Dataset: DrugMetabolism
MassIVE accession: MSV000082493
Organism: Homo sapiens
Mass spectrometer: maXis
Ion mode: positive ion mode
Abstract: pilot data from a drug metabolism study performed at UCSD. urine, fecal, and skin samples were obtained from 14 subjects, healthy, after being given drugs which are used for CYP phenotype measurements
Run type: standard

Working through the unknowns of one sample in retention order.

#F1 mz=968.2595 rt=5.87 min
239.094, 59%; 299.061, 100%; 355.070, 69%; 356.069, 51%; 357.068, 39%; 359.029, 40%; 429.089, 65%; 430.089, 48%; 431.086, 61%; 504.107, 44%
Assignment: Reads as siloxane background ion.

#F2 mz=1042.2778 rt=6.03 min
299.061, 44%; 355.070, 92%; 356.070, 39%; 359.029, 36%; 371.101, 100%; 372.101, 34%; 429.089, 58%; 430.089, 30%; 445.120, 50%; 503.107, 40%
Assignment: Reads as siloxane background ion.

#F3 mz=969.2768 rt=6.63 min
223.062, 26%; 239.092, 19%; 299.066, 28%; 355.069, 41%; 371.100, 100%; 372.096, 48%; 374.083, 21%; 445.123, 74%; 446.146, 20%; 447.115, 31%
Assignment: Reads as siloxane background ion. This scan alone may not settle the call.

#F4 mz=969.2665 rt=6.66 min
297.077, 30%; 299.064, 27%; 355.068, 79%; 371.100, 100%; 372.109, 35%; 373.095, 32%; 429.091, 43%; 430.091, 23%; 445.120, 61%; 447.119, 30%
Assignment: Reads as siloxane background ion. This scan alone may not settle the call.

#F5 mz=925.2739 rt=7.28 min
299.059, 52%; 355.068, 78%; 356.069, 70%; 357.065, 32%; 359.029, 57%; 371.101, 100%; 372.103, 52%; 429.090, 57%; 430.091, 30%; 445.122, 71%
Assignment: Reads as siloxane background ion.
